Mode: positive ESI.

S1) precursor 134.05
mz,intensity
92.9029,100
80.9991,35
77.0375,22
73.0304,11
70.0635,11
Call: Likely inorganic or metal-containing ion. A better scan would help confirm this. Confidence 0.78. Eluted at 462 s.

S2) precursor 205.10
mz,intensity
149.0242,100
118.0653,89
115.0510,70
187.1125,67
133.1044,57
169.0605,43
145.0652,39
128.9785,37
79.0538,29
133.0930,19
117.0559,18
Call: Likely inorganic or metal-containing ion. A better scan would help confirm this. Confidence 0.78. Eluted at 460 s.

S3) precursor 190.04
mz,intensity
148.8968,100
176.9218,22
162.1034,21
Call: Likely inorganic or metal-containing ion. A better scan would help confirm this. Confidence 0.78. Eluted at 462 s.

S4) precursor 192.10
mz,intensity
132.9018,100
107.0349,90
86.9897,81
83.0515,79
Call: Likely inorganic or metal-containing ion. A better scan would help confirm this. Confidence 0.78. Eluted at 459 s.

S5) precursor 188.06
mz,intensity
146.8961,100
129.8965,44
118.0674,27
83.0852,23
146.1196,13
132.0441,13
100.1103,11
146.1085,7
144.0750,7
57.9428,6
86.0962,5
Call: Likely inorganic or metal-containing ion. A better scan would help confirm this. Confidence 0.78. Eluted at 461 s.

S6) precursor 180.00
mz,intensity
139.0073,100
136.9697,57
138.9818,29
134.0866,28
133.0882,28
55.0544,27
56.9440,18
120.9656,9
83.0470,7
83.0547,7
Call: Likely inorganic or metal-containing ion. A better scan would help confirm this. Confidence 0.78. Eluted at 460 s.

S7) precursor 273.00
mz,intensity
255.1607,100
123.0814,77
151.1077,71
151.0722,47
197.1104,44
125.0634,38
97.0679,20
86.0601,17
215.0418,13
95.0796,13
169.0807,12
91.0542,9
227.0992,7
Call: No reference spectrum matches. No confident formula. Eluted at 461 s.

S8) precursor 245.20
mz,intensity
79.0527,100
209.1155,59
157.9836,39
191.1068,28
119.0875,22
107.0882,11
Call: Likely inorganic or metal-containing ion. A better scan would help confirm this. Confidence 0.78. Eluted at 461 s.

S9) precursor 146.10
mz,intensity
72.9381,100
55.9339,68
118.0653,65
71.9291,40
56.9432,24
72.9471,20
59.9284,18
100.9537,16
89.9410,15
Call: Likely inorganic or metal-containing ion. Confidence 0.80. Eluted at 460 s.

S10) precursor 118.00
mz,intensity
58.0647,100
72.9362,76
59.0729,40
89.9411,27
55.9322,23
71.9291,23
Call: Likely inorganic or metal-containing ion. Confidence 0.80. Eluted at 460 s.

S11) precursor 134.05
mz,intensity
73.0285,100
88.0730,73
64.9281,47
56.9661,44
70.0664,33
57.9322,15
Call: Likely inorganic or metal-containing ion. A better scan would help confirm this. Confidence 0.78. Eluted at 459 s.

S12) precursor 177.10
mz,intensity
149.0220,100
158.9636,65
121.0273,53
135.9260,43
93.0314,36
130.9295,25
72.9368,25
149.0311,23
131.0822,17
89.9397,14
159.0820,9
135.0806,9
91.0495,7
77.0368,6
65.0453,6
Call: Likely inorganic or metal-containing ion. A better scan would help confirm this. Confidence 0.78. Eluted at 460 s.

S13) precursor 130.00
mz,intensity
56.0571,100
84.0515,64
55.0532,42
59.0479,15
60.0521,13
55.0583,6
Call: Likely inorganic or metal-containing ion. A better scan would help confirm this. Confidence 0.78. Eluted at 460 s.

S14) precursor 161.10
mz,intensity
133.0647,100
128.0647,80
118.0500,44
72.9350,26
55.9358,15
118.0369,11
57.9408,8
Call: Likely inorganic or metal-containing ion. A better scan would help confirm this. Confidence 0.78. Eluted at 460 s.

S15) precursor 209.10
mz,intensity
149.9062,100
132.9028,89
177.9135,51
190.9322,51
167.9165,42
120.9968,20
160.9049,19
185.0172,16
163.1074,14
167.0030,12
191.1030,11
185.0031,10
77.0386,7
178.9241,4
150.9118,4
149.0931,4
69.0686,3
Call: Likely inorganic or metal-containing ion. Confidence 0.80. Eluted at 461 s.

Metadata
Organism or sample type: Mus musculus
Mass spectrometer: ABI Sciex 5600 TripleTOF
Sample: material: serum; genotype: wild type; treatment: none (chow diet); chromatography: Reversed phase; ACQUITY UPLC BEH C18 (100 x 2.1mm,1.7um)
Dataset: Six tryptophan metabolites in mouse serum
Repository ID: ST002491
